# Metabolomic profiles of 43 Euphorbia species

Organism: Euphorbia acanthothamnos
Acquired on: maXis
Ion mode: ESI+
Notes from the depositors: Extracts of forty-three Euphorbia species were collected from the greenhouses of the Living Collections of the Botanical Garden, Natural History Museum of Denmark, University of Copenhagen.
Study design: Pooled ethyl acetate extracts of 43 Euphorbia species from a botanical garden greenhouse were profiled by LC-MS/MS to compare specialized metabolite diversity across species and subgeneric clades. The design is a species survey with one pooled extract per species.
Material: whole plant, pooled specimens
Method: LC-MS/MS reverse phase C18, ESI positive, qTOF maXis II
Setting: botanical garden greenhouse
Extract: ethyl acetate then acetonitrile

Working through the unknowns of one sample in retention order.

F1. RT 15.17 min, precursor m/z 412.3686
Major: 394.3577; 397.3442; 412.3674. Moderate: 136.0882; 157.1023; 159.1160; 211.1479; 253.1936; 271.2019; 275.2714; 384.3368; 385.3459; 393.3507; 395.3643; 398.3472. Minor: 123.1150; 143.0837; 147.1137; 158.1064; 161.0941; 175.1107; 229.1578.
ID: Mass differences fit C2H4 to 384.3368. Small ions: 159.1160 C12H15+.

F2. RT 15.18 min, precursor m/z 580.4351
Major: 379.2984 [C27H39O+]; 397.3092 [C27H41O2+]. Moderate: 119.0848 [C9H11+]; 121.0998; 131.0861; 159.1182; 167.1058 [C10H15O2+]; 173.1325; 369.3172; 380.3068; 398.3134; 545.4039. Minor: 95.0853 [C7H11+]; 123.1159 [C9H15+]; 149.0967; 161.1324; 175.1469 [C13H19+]; 177.1249; 187.1483; 201.1655; 243.1732; 361.2903.
ID: Tentative composition C37H58NO4+. Confidence 0.70.

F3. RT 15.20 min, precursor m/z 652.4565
Major: 163.0755; 181.0849 [C10H13O3+]; 421.3445 [C30H45O+]; 455.3549. Moderate: 121.1023; 159.1144; 165.1265 [C11H17O+]; 175.1459; 187.1473 [C14H19+]; 189.1631 [C14H21+]; 191.1809; 201.1615; 215.1778 [C16H23+]; 227.1760; 233.1925; 255.1717 [C18H23O+]; 255.2061; 403.3339 [C30H43+]; 422.3531; 427.3629; 437.3455 [C26H47NO4+•]; 456.3502.
ID: Tentative composition C40H62NO6+. Likely class: Prenol lipids. Confidence 0.85.

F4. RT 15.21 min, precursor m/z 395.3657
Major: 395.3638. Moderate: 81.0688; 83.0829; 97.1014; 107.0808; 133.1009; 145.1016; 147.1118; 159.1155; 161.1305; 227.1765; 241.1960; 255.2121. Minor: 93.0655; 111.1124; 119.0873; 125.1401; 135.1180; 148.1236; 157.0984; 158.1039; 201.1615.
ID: Tentative composition C29H47+.

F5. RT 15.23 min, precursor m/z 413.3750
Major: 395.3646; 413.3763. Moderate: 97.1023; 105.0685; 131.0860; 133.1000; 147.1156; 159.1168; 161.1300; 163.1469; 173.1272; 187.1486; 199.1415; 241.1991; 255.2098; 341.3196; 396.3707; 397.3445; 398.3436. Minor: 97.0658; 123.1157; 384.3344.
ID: Small ions: 163.1469 C12H19+, 147.1156 C11H15+, 133.1000 C10H13+, 105.0685 C8H9+.

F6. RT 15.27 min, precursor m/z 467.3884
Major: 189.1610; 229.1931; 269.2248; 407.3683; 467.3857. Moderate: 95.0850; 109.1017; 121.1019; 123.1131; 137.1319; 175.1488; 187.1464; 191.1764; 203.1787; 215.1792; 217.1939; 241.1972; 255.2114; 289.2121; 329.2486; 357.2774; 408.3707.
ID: Ion formula C32H51O2+; adduct and structure open. This scan alone may not settle the call.

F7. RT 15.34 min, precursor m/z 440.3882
Major: 191.1770; 423.3607 [C30H47O+]. Moderate: 95.0852 [C7H11+]; 109.0989; 121.0998; 123.1157 [C9H15+]; 135.1136; 137.1319 [C10H17+]; 149.1307 [C11H17+]; 175.1486; 177.1617 [C13H21+]; 179.1806; 187.1471 [C14H19+]; 189.1642; 203.1767; 205.1942 [C15H25+]; 215.1779 [C16H23+]; 217.1924; 233.1859; 395.3649 [C29H47+]; 405.3446; 424.3609.
ID: Tentative composition C30H50NO+. Confidence 0.84.

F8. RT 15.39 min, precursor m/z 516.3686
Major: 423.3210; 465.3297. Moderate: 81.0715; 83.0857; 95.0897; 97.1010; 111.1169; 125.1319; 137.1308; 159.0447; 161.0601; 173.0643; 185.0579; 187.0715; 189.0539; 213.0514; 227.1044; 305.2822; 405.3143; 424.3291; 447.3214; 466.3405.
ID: Tentative composition C31H50NO5+. Some main peaks are unassigned, so the spectrum may be mixed.

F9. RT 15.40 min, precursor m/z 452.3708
Major: 179.1057 [C11H15O2+]; 435.3455 [C27H47O4+]. Moderate: 161.0956 [C11H13O+]; 180.1083; 436.3517. Minor: 93.0707; 133.1041; 135.1123; 167.0746; 197.1144; 433.3554; 434.3679.
ID: C27H50NO4+; most likely C27H46O4 as [M+NH4]+. No structure assigned. Confidence 0.90.
Structure candidates for C27H46O4 [M+NH4]+, most likely first: 3-O-palmitoylloliolide, CCCCCCCCCCCCCCCC(=O)OC1CC(C)(C)C2=CC(=O)OC2(C)C1 0.14 | other 0.86

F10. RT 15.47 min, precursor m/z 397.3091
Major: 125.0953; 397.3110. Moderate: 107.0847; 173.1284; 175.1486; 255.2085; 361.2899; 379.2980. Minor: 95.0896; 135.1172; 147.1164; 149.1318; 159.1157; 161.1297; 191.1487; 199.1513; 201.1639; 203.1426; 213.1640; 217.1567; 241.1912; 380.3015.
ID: Ranked ion formulas (unconfirmed): C27H41O2+ 0.96. Assuming C27H41O2+: fragment formulas: 379.2980 C27H39O+, 255.2085 C19H27+, 217.1567 C15H21O+, 149.1318 C11H17+, 147.1164 C11H15+, 125.0953 C8H13O+, 107.0847 C8H11+.

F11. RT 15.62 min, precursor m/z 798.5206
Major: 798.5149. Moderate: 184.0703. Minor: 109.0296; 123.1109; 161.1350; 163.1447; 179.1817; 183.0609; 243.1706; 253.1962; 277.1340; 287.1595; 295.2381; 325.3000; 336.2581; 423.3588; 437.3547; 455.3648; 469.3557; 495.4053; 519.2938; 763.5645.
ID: Not annotated.

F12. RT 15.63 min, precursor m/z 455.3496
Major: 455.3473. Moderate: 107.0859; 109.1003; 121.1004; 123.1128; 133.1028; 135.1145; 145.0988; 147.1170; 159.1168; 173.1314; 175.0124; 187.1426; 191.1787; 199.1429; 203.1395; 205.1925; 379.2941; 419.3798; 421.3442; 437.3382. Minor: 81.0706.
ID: Tentative composition C30H47O3+. This scan alone may not settle the call.

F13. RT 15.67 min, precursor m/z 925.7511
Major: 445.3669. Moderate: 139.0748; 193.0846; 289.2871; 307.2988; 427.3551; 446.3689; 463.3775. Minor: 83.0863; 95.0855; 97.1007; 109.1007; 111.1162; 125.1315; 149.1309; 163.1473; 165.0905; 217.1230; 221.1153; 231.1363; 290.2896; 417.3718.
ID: Ion formula C58H101O8+; adduct and structure open.

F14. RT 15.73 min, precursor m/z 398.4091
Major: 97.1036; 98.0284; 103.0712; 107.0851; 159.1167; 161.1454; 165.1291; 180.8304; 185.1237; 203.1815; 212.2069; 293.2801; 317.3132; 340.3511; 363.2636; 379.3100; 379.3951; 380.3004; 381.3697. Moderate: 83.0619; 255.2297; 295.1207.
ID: Small ions: 107.0851 C8H11+.

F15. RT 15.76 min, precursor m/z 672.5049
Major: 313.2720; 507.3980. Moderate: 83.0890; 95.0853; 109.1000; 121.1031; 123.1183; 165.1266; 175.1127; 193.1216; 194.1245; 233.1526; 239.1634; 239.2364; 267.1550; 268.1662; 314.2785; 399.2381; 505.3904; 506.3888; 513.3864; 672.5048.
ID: Small ions: 165.1266 C11H17O+, 109.1000 C8H13+, 95.0853 C7H11+.

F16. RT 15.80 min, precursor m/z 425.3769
Major: 123.1158 [C9H15+]; 247.2030 [C17H27O+]; 259.2041 [C18H27O+]; 425.3759 [precursor]. Moderate: 107.0838; 109.1015; 121.1001; 135.1154 [C10H15+]; 137.1333; 175.1553; 189.1614; 191.1798; 192.1841; 203.1768; 215.1726; 229.1921; 241.1955; 242.1988; 255.2060; 257.2281; 275.2284; 407.3676.
ID: Tentative composition C30H49O+. Possibly formed in the source. Confidence 0.81.

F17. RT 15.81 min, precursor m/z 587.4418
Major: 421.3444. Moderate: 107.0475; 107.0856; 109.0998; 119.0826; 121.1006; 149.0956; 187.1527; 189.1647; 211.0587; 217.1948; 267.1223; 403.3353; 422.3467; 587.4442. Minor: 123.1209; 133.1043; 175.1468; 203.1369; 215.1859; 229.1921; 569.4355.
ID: Small ions: 149.0956 C10H13O+, 109.0998 C8H13+.

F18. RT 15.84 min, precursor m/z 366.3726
Major: 366.3711 [precursor]. Moderate: 83.0848 [C6H11+]; 97.1002 [C7H13+]; 100.0744 [C5H10NO+]; 123.1168 [C9H15+]; 128.1051; 331.3347 [C24H43+]; 349.3446 [C24H45O+]. Minor: 71.0849 [C5H11+]; 85.1003 [C6H13+]; 111.0804 [C7H11O+]; 111.1172; 135.1190; 137.1310 [C10H17+]; 149.1294; 156.1402; 163.1473 [C12H19+]; 170.1557; 240.2326; 254.2473 [C16H32NO+]; 296.2909; 350.3600.
ID: A weak lead: FA 24:1 amide, C24H47NO, [M+H]+. Confidence 0.52.

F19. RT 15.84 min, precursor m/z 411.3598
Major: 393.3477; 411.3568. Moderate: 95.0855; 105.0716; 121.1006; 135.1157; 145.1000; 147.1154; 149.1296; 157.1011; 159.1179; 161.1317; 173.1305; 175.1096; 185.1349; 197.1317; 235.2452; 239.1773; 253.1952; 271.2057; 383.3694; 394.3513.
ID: Mass differences fit H2O to 393.3477. Ranked ion formulas (unconfirmed): C29H47O+ 0.72. Assuming C29H47O+: fragments: 393.3477 C29H45+, 239.1773 C18H23+, 197.1317 C15H17+, 173.1305 C13H17+, 157.1011 C12H13+, 147.1154 C11H15+, 145.1000 C11H13+, 135.1157 C10H15+, 95.0855 C7H11+.

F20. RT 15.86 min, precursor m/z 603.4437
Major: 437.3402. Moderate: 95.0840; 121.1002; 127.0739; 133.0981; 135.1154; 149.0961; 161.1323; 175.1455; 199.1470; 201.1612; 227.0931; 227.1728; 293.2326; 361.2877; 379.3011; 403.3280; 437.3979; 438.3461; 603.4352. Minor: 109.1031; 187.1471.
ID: Small ions: 135.1154 C10H15+.

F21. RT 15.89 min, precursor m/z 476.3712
Major: 153.0900 [C9H13O2+]; 231.1361 [C15H19O2+]; 361.2728 [C23H37O3+]; 459.3467; 476.3676 [precursor]. Moderate: 85.0646 [C5H9O+]; 151.0728; 209.1925; 211.2085; 213.1271; 232.1400; 249.1452; 361.3204; 362.2757; 441.3357; 460.3497. Minor: 109.1013; 111.0817; 135.1059; 191.1757; 229.1248; 249.1790.
ID: Tentative composition C29H50NO4+. Confidence 0.51.

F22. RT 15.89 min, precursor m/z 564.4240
Major: 189.0903 [C12H13O2+]; 217.0853 [C13H13O3+]; 235.0949 [C13H15O4+]. Moderate: 157.0639 [C11H9O+]; 163.0762; 236.0960; 295.2982 [C20H39O+]. Minor: 97.1005; 131.0847; 175.1433; 185.0602; 189.1702; 190.0916; 218.0868; 253.1064; 379.2948; 397.3070; 398.3105; 547.3972 [C33H55O6+].
ID: Tentative composition C33H58NO6+. Confidence 0.81.
Structure candidates for C33H54O6 [M+NH4]+, most likely first: CCCCCCCCCCCCCCCCCCOC(=O)CC1CC(O)CC2(CCC3(C=CC(=O)C=C3)O2)O1 0.32 | other 0.68
